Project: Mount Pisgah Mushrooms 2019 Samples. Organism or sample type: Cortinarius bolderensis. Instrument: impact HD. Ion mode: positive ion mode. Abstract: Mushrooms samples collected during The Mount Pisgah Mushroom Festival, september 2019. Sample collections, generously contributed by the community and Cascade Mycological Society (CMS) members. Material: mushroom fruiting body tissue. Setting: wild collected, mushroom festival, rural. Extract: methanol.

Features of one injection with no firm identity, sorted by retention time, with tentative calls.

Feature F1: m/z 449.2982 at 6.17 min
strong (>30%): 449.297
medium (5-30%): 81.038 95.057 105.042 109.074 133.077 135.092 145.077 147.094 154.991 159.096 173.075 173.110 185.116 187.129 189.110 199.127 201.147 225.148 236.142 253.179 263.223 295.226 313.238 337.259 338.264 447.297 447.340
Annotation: Fragments with one fitting formula: 135.092 C8H11N2+.

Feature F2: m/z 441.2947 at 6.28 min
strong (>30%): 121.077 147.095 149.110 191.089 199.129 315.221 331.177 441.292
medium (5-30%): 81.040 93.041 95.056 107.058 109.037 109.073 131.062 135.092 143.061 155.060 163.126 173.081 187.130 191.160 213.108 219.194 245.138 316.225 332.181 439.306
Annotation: Unknown.

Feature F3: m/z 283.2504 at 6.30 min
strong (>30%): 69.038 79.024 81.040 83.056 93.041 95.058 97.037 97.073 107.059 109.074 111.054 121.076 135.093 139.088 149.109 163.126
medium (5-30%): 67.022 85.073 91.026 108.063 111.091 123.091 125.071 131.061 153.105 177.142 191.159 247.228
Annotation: Neutral losses: 2 H2O to 247.228. Fragments with one fitting formula: 125.071 C6H9N2O+, 123.091 C7H11N2+.

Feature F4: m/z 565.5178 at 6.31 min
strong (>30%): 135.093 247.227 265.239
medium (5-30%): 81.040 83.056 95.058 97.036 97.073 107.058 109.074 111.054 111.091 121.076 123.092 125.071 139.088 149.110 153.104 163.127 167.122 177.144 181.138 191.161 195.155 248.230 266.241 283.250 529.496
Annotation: Neutral losses: 2 H2O to 529.496. Fragments with one fitting formula: 125.071 C6H9N2O+, 123.092 C7H11N2+, 121.076 C7H9N2+.

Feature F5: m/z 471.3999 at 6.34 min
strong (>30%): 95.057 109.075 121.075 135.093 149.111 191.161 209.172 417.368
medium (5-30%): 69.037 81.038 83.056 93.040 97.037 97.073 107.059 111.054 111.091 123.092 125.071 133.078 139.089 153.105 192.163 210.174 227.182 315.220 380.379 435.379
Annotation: Neutral losses: 2 H2O to 435.379, 3 H2O to 417.368. Fragments with one fitting formula: 125.071 C6H9N2O+, 123.092 C7H11N2+, 121.075 C7H9N2+.

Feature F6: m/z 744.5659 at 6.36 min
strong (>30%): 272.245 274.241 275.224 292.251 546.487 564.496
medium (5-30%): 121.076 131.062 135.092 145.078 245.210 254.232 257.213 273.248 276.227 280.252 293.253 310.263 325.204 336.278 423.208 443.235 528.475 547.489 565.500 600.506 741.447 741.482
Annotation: Best ion formula, uncertain: C41H78NO10+.

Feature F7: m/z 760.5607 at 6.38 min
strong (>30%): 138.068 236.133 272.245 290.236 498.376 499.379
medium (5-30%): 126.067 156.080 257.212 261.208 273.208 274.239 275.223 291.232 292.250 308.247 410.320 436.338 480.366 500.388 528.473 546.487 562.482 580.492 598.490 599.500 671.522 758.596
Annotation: Fragments with one fitting formula: 156.080 C11H10N+.

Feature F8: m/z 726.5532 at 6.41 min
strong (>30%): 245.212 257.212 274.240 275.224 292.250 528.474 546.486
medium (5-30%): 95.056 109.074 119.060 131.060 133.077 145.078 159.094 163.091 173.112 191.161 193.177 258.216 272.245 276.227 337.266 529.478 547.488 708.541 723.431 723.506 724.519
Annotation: Best ion formula, uncertain: C41H76NO9+. A better scan would help confirm this.

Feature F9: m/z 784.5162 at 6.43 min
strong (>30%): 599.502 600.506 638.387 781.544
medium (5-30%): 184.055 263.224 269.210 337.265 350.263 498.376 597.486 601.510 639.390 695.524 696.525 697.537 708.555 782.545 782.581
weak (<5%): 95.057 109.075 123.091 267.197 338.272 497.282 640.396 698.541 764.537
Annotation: Best ion formula, uncertain: C40H76NNaO10P+. This ion alone may not settle the call. Confidence 0.53.
Assigned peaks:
498.376 C26H53NNaO6+
263.224 C17H29NO+•

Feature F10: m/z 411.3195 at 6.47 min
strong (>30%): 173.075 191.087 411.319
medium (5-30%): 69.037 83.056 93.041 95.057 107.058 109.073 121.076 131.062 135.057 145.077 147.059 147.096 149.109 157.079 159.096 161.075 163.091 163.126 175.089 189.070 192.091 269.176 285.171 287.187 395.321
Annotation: Fragments with one fitting formula: 121.076 C7H9N2+.

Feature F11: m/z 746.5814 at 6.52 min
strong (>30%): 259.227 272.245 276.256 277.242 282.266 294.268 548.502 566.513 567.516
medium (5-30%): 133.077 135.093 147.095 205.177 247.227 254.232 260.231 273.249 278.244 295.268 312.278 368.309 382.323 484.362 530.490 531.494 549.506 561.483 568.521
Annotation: A weak lead: HexCer 35:1;O4, C41H79NO10, [M+H]+.

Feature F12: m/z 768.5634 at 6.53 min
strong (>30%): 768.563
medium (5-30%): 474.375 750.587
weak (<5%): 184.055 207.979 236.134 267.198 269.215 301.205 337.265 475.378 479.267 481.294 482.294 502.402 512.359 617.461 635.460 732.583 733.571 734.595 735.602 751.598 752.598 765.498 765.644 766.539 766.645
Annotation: Best ion formula, uncertain: C43H78NO10+. A better scan would help confirm this.

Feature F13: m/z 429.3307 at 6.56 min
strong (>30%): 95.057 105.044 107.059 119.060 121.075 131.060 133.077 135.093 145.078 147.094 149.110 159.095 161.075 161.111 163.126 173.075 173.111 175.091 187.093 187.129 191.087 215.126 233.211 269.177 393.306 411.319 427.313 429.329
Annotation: Neutral losses: H2O to 411.319. Fragments with one fitting formula: 131.060 C8H7N2+, 119.060 C7H7N2+, 105.044 C6H5N2+.

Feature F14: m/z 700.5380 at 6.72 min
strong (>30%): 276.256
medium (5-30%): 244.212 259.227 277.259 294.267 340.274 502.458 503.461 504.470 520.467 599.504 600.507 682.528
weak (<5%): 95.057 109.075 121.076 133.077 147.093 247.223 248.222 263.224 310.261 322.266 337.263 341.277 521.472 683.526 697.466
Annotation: Best ion formula, uncertain: C39H74NO9+.

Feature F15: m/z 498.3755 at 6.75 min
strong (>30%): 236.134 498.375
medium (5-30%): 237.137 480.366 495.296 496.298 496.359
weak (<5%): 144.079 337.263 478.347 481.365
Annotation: Best ion formula, uncertain: C35H48NO+. Possibly formed in the source. Some main peaks are unassigned, so the spectrum may be mixed.

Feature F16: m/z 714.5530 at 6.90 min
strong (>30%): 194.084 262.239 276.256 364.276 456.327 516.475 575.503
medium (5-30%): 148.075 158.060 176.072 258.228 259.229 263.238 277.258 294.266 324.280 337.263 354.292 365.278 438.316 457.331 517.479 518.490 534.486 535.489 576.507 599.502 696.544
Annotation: Best ion formula, uncertain: C40H76NO9+. Confidence 0.68.
Assigned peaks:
696.544 C40H74NO8+ (H2O lost)
599.502 C39H67O4+ (CH9NO5 lost)
575.503 C37H67O4+ (C3H9NO5 lost)
534.486 C34H64NO3+ (C6H12O6 lost)
516.475 C34H62NO2+ (C6H14O7 lost)
364.276 C26H36O+•
354.292 C25H38O+•
263.238 C18H31O+
262.239 C14H32NO3+
259.229 C18H29N+•
158.060 C10H8NO+

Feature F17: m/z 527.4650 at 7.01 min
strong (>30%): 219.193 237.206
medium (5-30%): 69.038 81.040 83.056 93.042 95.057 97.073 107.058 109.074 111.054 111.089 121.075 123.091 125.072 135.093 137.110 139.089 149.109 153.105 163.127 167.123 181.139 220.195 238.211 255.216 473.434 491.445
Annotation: Neutral losses: 3 H2O to 473.434. Fragments with one fitting formula: 123.091 C7H11N2+, 121.075 C7H9N2+.

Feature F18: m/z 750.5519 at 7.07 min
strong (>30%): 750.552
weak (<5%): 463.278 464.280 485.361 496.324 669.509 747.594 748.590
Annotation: Best ion formula, uncertain: C43H76NO9+. A better scan would help confirm this.

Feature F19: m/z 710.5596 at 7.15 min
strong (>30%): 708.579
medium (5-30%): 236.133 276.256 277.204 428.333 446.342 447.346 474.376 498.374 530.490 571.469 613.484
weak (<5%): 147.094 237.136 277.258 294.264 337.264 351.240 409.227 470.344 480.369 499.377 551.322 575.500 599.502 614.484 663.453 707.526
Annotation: Best ion formula, uncertain: C41H76NO8+. A better scan would help confirm this. Some main peaks are unassigned, so the spectrum may be mixed.
